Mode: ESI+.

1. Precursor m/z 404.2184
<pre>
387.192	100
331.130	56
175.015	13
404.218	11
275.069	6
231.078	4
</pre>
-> Likely metal adduct ion. (p = 0.57). Eluted at 0.8 min.

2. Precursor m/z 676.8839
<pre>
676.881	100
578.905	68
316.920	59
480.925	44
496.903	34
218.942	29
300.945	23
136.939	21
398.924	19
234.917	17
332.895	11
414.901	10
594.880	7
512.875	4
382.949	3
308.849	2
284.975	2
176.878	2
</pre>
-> Likely inorganic or metal-containing ion. (p = 0.80). Eluted at 0.4 min.

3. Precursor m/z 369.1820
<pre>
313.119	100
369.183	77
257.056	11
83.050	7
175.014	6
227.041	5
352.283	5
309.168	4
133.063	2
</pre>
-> Tentative formulas, best first: C24H26NaO2+ 0.09. Losses from the precursor: C4H8 to 313.119. Eluted at 0.8 min.

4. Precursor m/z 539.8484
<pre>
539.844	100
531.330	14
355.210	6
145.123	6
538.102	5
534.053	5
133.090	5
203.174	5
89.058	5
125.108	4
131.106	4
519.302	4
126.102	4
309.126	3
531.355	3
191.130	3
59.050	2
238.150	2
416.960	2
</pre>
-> Low-mass fragments fit 125.108 C7H13N2+, 59.050 C3H7O+. Eluted at 0.6 min.

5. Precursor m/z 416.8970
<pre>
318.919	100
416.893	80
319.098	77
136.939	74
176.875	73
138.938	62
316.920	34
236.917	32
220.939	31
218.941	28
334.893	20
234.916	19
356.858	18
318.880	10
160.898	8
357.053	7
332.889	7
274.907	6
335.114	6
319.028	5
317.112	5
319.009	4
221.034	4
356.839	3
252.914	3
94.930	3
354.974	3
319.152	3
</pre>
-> Likely inorganic or metal-containing ion. (p = 0.80). Eluted at 0.5 min.

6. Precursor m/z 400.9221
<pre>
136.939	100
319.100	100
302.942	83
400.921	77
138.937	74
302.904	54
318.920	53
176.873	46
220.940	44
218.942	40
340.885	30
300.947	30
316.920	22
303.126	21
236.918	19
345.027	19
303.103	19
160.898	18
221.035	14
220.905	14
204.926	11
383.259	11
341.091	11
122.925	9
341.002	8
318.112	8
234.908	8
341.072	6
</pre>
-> Likely inorganic or metal-containing ion. (p = 0.80). Eluted at 0.5 min.

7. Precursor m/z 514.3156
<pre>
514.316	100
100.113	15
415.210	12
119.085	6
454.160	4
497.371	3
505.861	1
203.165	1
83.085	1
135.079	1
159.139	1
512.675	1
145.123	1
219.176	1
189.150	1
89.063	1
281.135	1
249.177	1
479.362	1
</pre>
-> Low-mass fragments fit 145.123 C8H17O2+, 119.085 C9H11+, 100.113 C6H14N+, 83.085 C6H11+. Eluted at 0.6 min.

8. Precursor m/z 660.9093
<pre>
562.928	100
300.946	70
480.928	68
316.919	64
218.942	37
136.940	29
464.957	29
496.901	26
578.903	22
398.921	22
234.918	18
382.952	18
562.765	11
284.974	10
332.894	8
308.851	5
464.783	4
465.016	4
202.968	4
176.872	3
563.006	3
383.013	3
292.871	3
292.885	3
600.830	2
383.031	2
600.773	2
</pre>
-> Likely inorganic or metal-containing ion. (p = 0.80). Eluted at 0.4 min.

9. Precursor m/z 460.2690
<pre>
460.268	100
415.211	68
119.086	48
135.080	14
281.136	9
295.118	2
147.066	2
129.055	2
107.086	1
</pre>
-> Peaks explained: 415.211 C24H31O6+, 281.136 C15H21O5+, 135.080 C9H11O+, 119.086 C9H11+. Tentative composition C26H38NO6+. (p = 0.59). Eluted at 0.6 min.

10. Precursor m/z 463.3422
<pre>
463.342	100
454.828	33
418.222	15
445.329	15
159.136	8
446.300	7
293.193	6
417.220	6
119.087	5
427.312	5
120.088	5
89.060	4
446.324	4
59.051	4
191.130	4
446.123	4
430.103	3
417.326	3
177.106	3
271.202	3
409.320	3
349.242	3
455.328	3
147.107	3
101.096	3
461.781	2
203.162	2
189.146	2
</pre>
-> Tentative composition C28H47O5+. Eluted at 0.7 min.

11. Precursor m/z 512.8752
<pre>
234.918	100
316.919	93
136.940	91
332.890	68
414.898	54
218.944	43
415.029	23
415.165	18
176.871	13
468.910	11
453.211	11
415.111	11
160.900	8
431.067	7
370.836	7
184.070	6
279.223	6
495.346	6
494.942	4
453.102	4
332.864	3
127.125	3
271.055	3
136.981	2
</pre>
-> Likely inorganic or metal-containing ion. (p = 0.80). Eluted at 0.5 min.

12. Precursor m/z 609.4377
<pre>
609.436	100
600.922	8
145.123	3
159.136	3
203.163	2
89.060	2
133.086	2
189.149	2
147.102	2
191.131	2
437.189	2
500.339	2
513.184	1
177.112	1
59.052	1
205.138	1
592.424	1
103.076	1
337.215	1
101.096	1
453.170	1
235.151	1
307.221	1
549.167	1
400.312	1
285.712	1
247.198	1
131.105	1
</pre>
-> Low-mass fragments fit 147.102 C7H15O3+, 145.123 C8H17O2+, 103.076 C5H11O2+, 89.060 C4H9O2+. Possible markers: 89.060 (polyethylene glycol unit). Eluted at 0.8 min.

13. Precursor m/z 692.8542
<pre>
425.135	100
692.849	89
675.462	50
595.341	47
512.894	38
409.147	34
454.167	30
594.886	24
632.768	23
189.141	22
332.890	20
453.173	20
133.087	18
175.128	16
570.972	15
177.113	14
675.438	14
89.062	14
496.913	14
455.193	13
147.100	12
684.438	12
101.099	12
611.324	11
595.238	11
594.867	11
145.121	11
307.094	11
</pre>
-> Likely inorganic or metal-containing ion. This scan alone may not settle the call. (p = 0.72). Eluted at 0.5 min.

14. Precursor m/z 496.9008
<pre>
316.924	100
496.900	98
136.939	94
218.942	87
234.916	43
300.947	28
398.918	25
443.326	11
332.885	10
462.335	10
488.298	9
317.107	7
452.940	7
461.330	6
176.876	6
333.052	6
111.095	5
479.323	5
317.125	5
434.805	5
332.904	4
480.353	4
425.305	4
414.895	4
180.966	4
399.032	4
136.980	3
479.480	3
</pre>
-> Likely inorganic or metal-containing ion. (p = 0.80). Eluted at 0.5 min.

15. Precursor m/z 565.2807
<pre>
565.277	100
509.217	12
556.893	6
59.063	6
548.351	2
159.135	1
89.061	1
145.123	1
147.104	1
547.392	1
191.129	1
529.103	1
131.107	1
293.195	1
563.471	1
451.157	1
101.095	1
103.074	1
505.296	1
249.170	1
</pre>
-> Losses from the precursor: C4H8 to 509.217. Low-mass fragments fit 131.107 C7H15O2+. Eluted at 0.9 min.

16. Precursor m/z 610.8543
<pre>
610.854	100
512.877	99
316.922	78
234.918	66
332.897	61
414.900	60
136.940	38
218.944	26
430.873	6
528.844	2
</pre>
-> Likely inorganic or metal-containing ion. (p = 0.80). Eluted at 0.4 min.

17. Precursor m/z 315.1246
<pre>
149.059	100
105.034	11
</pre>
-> [M+H]+ of C18H18O5, probably Diethylene glycol dibenzoate, O=C(OCCOCCOC(=O)c1ccccc1)c1ccccc1. Class: Benzene and substituted derivatives. (p = 0.89). Eluted at 0.6 min.
Candidates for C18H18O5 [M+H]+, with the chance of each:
Diethylene glycol dibenzoate, O=C(OCCOCCOC(=O)c1ccccc1)c1ccccc1 0.89
not listed 0.11

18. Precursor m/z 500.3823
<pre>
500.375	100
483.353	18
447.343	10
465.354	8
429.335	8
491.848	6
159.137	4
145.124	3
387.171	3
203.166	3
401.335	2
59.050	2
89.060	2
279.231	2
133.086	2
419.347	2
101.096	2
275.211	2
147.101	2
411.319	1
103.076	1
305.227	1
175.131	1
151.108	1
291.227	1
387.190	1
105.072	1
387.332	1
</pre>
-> Losses from the precursor: NH3 to 483.353. Low-mass fragments fit 89.060 C4H9O2+. Eluted at 0.6 min.

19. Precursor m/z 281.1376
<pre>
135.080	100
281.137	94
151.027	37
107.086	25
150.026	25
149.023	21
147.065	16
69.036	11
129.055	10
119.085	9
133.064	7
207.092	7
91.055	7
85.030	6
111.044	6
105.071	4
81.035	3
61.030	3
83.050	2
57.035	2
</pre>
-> Main product ions: 135.080 C9H11O+, 107.086 C8H11+. C15H21O5+; most likely C15H20O5 as [M+H]+. No structure assigned. (p = 0.75). Eluted at 0.6 min.

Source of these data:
Method: positive mode QTOF
Run type: pooled QC
Study: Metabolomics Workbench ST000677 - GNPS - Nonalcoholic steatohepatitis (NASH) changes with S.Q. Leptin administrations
Keywords: Metabolomics Workbench, ST000677, MS analysis
